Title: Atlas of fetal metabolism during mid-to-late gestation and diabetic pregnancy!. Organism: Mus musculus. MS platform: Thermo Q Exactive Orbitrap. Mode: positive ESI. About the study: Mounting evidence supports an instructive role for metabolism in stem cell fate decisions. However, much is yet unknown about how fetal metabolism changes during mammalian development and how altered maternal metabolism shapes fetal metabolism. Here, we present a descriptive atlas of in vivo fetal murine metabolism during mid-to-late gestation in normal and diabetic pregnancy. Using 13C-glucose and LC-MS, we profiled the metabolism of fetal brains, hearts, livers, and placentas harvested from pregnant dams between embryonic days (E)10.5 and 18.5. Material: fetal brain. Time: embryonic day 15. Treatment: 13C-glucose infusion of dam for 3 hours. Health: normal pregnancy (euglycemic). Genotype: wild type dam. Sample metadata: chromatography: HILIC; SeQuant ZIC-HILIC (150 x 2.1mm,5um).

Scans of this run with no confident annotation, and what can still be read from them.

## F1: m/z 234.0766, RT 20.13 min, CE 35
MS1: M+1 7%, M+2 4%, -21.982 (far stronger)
strong (>30%): 144.9930 [C3H6NaO3S+ loss of C4H11NO] 234.0754 [C7H17NNaO4S+ (precursor)]
medium (5-30%): 111.0444 [C6H7O2+] 112.0735 [C4H11NNaO+] 155.0703 163.0040 [C3H8NaO4S+ loss of C4H9N] 173.0813 217.1081
Annotation: Tentatively C[N+](C)(CCO)CCCS(=O)(=O)[O-] (C7H17NO4S, [M+Na]+). Likely class: Organic sulfonic acids and derivatives. (p = 0.59).
Possible structures for C7H17NO4S [M+Na]+ (probability): C[N+](C)(CCO)CCCS(=O)(=O)[O-], p=0.59 | not listed, p=0.41

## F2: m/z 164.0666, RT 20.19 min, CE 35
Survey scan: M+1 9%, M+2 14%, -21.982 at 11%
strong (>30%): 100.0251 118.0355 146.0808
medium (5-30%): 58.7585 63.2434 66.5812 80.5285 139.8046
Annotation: Reads as magnesium adduct ion (MgC6H10N3O+). (p = 0.65)

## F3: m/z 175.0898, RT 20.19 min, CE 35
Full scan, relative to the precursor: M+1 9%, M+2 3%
strong (>30%): 88.0221 [C3H6NS+ loss of C4H9NO] 130.0322 [C5H8NOS+ loss of C2H7N]
medium (5-30%): 110.0046 131.0859 175.0898 [C7H15N2OS+ (precursor)]
weak (<5%): 56.0100
Annotation: Ion formula probably C7H15N2OS+. (p = 0.69)
